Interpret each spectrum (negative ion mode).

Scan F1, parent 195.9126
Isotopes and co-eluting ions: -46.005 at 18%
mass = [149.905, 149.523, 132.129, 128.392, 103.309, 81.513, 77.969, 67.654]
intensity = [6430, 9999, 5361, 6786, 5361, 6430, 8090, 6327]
Tentative composition C5HCl3NO-. This scan alone may not settle the call. Some main peaks are unassigned, so the spectrum may be mixed. RT 870 s. Collision energy 15.

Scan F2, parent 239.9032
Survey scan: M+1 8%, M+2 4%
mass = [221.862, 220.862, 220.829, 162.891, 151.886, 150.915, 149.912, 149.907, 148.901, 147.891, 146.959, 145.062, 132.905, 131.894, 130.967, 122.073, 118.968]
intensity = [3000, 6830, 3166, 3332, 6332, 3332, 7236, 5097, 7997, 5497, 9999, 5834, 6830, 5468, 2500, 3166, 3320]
Reads as inorganic or metal-containing ion. This scan alone may not settle the call. RT 891 s. Collision energy 15.

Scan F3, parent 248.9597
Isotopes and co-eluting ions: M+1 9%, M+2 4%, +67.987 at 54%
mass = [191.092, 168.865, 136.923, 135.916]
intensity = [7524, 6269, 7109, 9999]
Reads as inorganic or metal-containing ion. This scan alone may not settle the call. RT 887 s. Collision energy 15.

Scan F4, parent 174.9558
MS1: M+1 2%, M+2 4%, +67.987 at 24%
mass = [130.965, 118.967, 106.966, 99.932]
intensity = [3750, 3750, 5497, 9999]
Reads as inorganic or metal-containing ion. This scan alone may not settle the call. RT 874 s. Collision energy 15.

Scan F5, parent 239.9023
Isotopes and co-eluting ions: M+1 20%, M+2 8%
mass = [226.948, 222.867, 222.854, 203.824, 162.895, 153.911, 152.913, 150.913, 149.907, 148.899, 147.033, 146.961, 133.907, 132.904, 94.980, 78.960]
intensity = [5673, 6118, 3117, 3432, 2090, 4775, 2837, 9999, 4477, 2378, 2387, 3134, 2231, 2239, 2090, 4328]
Reads as inorganic or metal-containing ion. This scan alone may not settle the call. RT 859 s. Collision energy 15.

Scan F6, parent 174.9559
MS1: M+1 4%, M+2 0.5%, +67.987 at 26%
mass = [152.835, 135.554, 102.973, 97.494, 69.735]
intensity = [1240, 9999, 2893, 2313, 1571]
Reads as inorganic or metal-containing ion. This scan alone may not settle the call. RT 890 s. Collision energy 15.

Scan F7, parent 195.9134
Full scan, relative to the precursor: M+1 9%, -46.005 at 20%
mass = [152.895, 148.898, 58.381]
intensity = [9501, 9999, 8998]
Tentative composition C5HCl3NO-. This scan alone may not settle the call. Some main peaks are unassigned, so the spectrum may be mixed. RT 894 s. Collision energy 15.

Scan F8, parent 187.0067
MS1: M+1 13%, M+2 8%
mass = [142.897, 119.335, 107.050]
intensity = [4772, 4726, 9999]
Ion C7H7O4S-, likely [M-H]- of C7H8O4S; structure open. Class: Organic sulfuric acids and derivatives. RT 871 s. Collision energy 15.
Peak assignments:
  m/z 107.050 C7H7O-
Structure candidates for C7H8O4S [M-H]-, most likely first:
  0.04 (3-methylphenyl) hydrogen sulfate, Cc1cccc(OS(=O)(=O)O)c1
  0.04 p-Cresol sulfate, Cc1ccc(OS(=O)(=O)O)cc1
  0.04 o-cresol sulfate, Cc1ccccc1OS(=O)(=O)O
  0.88 something else

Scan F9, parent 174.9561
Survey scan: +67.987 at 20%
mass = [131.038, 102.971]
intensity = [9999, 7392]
Reads as inorganic or metal-containing ion. This scan alone may not settle the call. RT 867 s. Collision energy 15.

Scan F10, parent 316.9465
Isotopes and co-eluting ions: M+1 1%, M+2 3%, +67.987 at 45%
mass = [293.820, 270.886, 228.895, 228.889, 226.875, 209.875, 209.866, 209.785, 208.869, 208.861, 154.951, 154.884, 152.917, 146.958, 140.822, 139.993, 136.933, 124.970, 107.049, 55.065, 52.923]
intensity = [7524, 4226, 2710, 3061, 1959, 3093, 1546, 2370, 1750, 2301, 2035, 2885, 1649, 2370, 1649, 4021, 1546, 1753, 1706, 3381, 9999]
Reads as inorganic or metal-containing ion. This scan alone may not settle the call. RT 862 s. Collision energy 15.

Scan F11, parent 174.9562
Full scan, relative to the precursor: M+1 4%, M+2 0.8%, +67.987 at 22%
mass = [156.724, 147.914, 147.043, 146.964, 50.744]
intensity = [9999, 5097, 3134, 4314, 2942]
Reads as inorganic or metal-containing ion. This scan alone may not settle the call. RT 882 s. Collision energy 15.

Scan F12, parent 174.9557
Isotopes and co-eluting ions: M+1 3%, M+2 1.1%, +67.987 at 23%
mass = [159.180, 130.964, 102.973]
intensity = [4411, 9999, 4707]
Reads as inorganic or metal-containing ion. This scan alone may not settle the call. RT 852 s. Collision energy 15.

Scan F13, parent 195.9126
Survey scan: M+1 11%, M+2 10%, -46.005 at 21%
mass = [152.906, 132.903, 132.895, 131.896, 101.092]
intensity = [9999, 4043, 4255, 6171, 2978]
Tentative composition C5HCl3NO-. This scan alone may not settle the call. RT 888 s. Collision energy 15.

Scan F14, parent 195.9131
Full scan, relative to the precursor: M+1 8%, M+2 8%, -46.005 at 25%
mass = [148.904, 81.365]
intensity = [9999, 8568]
Tentative composition C5HCl3NO-. This scan alone may not settle the call. Some main peaks are unassigned, so the spectrum may be mixed. RT 864 s. Collision energy 15.

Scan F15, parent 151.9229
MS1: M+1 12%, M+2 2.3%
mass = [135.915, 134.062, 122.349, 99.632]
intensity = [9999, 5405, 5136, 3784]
Reads as inorganic or metal-containing ion. This scan alone may not settle the call. RT 863 s. Collision energy 15.

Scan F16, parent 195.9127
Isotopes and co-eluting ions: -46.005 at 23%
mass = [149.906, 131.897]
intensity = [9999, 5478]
Reads as iron adduct ion (FeC2H4O5S-). RT 855 s. Collision energy 15.

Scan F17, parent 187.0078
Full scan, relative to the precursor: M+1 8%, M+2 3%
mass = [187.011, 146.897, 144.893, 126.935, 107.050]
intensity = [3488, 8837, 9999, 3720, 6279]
Ion C7H7O4S-, likely [M-H]- of C7H8O4S; structure open. Some main peaks are unassigned, so the spectrum may be mixed. RT 894 s. Collision energy 15.

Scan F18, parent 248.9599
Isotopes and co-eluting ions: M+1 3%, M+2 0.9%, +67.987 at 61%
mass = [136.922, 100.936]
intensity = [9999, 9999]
Reads as inorganic or metal-containing ion. This scan alone may not settle the call. RT 864 s. Collision energy 15.

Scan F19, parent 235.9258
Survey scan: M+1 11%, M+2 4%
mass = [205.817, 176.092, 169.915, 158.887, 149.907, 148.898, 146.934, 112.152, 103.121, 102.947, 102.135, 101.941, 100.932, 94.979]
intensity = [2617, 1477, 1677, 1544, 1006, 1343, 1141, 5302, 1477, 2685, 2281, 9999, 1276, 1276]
Reads as inorganic or metal-containing ion. This scan alone may not settle the call. RT 878 s. Collision energy 15.

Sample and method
MS platform: Waters SYNAPT G2-S
